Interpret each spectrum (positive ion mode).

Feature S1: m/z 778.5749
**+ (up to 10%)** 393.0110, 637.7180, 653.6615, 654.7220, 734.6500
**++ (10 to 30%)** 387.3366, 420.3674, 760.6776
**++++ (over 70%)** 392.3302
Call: Ion formula C45H81NO7P+; adduct and structure open. A better scan would help confirm this. Estimated probability 0.98. RT = 22.5 min

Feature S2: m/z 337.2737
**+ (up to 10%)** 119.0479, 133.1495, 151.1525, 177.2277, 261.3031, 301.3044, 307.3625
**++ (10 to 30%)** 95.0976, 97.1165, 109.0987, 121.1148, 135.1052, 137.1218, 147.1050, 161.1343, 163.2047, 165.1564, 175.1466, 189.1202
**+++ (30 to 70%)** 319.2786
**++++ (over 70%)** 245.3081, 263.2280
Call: Ion formula probably C21H37O3+. RT = 22.5 min

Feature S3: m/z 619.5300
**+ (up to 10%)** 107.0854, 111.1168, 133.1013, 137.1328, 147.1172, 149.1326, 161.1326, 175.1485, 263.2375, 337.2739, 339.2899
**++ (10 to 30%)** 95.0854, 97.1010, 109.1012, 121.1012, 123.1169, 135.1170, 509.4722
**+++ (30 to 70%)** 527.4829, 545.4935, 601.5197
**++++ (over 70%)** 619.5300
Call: Ion C39H71O5+, likely [M+H]+ of C39H70O5; structure open. Estimated probability 0.85. RT = 22.6 min.
Assigned peaks: 95.0854 = C7H11+ | 97.1010 = C7H13+ | 107.0854 = C8H11+ | 109.1012 = C8H13+ | 111.1168 = C8H15+ | 121.1012 = C9H13+ | 123.1169 = C9H15+ | 133.1013 = C10H13+ | 135.1170 = C10H15+ | 137.1328 = C10H17+ | 147.1172 = C11H15+ | 149.1326 = C11H17+ | 161.1326 = C12H17+ | 175.1485 = C13H19+ | 263.2375 = C18H31O+ | 337.2739 = C21H37O3+ | 339.2899 = C21H39O3+ | 509.4722 = C36H61O+ | 527.4829 = C36H63O2+ loss of C3H8O3 | 545.4935 = C36H65O3+ loss of C3H6O2 | 601.5197 = C39H69O4+ loss of H2O | 619.5300 = C39H71O5+ precursor

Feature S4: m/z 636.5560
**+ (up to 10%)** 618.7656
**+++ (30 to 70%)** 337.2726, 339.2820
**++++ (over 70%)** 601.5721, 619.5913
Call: Ion formula probably C39H74NO5+. A better scan would help confirm this. Much of the strong signal is not assigned to this ion. RT = 22.7 min

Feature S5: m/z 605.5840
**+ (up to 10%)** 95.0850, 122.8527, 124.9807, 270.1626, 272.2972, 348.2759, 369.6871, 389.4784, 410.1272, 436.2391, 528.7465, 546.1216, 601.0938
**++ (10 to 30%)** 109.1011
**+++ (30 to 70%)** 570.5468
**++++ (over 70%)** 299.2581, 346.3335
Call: Losses from the precursor: H2O + NH3 to 570.5468. Small ions: 109.1011 C8H13+, 95.0850 C7H11+. RT = 22.7 min

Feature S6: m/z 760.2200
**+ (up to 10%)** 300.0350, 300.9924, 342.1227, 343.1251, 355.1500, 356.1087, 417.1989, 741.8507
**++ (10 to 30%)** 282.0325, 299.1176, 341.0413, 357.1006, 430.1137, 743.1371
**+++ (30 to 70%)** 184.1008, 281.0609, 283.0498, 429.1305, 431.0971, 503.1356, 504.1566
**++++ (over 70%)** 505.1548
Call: Likely siloxane background ion. A better scan would help confirm this. Estimated probability 0.93. RT = 22.8 min

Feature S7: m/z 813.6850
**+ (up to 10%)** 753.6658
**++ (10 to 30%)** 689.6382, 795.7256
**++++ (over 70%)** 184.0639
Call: Probably SM 42:2;O2, C47H93N2O6P, as [M+H]+. Estimated probability 0.70. RT = 23.0 min

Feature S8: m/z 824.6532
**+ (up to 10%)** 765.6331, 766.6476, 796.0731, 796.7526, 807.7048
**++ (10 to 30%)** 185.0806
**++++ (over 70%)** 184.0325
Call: Ion formula probably C48H91NO7P+. A better scan would help confirm this. RT = 23.0 min

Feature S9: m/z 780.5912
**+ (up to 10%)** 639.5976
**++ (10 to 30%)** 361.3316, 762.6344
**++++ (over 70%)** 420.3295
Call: Ion formula probably C45H83NO7P+. RT = 23.1 min

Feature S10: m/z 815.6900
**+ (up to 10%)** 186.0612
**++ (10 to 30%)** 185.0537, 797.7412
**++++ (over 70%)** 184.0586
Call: Ion formula probably C47H94N2O6P+. The selected precursor is its M+2 isotope peak. RT = 23.3 min

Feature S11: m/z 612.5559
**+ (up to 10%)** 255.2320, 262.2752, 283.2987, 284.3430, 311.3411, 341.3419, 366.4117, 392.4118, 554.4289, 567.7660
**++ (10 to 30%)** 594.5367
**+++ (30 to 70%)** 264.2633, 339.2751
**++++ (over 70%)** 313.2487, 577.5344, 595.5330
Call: Ion formula C37H74NO5+; adduct and structure open. A better scan would help confirm this. RT = 23.5 min

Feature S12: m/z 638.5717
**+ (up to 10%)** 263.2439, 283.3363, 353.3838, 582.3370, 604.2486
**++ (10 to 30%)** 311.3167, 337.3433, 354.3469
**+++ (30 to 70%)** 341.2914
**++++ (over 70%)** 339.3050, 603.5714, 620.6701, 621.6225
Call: Ion formula probably C39H76NO5+. Much of the strong signal is not assigned to this ion. RT = 23.6 min

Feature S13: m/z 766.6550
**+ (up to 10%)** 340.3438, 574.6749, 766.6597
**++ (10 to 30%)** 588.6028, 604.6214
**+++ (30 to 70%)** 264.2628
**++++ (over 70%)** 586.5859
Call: Ion formula probably C46H88NO7+. RT = 23.6 min

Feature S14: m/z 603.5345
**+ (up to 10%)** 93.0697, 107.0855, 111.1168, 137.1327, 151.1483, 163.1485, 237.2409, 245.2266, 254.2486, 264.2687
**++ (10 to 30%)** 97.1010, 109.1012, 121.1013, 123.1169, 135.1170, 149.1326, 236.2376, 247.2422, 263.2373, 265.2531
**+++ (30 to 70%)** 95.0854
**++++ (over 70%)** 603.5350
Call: Ion C39H71O4+, likely [M+H-H2O]+ of C39H72O5; structure open. Estimated probability 0.87. RT = 23.6 min.
Assigned peaks: 93.0697 = C7H9+ | 95.0854 = C7H11+ | 97.1010 = C7H13+ | 107.0855 = C8H11+ | 109.1012 = C8H13+ | 111.1168 = C8H15+ | 121.1013 = C9H13+ | 123.1169 = C9H15+ | 135.1170 = C10H15+ | 137.1327 = C10H17+ | 149.1326 = C11H17+ | 151.1483 = C11H19+ | 163.1485 = C12H19+ | 245.2266 = C18H29+ | 247.2422 = C18H31+ | 263.2373 = C18H31O+ | 265.2531 = C18H33O+ | 603.5350 = C39H71O4+ precursor

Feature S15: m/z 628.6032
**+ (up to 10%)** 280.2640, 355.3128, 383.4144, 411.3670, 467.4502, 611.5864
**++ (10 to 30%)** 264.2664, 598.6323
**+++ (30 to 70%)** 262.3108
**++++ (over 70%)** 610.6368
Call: Ion formula C42H78NO2+; adduct and structure open. A better scan would help confirm this. Much of the strong signal is not assigned to this ion. RT = 23.7 min

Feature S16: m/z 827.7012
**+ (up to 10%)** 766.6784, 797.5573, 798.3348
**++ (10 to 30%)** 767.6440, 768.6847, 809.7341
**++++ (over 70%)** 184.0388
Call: A weak lead: SM 43:2;O2, C48H95N2O6P, [M+H]+. A better scan would help confirm this. Estimated probability 0.68. RT = 23.8 min.
Assigned peaks: 184.0388 = C11H6NO2+ | 767.6440 = C45H88N2O5P+ loss of C3H8O

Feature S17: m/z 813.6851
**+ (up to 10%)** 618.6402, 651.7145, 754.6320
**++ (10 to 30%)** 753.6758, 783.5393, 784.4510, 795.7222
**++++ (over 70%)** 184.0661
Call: Ion formula C47H94N2O6P+; adduct and structure open. A better scan would help confirm this. RT = 23.8 min

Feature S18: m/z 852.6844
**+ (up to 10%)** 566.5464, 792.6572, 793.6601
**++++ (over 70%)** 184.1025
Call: Ion formula probably C50H95NO7P+. A better scan would help confirm this. RT = 24.0 min

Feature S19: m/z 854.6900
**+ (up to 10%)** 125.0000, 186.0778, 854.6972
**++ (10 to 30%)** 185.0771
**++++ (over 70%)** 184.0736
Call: Probably PC O-42:4, C50H94NO7P, as [M+H]+. The selected precursor is its M+2 isotope peak. Estimated probability 0.74. RT = 24.0 min

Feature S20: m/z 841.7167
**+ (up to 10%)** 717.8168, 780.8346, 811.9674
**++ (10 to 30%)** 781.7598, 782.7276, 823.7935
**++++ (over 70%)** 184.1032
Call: Ion formula probably C49H98N2O6P+. A better scan would help confirm this. Much of the strong signal is not assigned to this ion. RT = 24.2 min

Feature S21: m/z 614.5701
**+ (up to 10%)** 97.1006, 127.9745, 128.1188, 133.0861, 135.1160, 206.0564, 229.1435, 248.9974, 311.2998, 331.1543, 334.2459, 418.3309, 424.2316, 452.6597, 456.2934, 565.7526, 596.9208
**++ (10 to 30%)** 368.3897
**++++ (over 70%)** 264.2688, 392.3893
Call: Ion formula probably C37H76NO5+. Estimated probability 0.57. RT = 24.3 min.
Assigned peaks: 97.1006 = C7H13+ | 135.1160 = C10H15+ | 229.1435 = C12H21O4+ | 264.2688 = C18H34N+ | 368.3897 = C24H50NO+

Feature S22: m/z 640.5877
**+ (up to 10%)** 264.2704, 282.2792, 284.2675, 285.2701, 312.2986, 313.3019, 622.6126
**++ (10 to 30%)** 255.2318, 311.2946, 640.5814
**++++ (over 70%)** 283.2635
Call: Ion formula probably C39H78NO5+. RT = 24.4 min.
Assigned peaks: 255.2318 = C16H31O2+ | 283.2635 = C18H35O2+ | 311.2946 = C20H39O2+ | 640.5814 = C39H78NO5+ precursor

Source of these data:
Mass spectrometer: LTQ Velos ETD
Run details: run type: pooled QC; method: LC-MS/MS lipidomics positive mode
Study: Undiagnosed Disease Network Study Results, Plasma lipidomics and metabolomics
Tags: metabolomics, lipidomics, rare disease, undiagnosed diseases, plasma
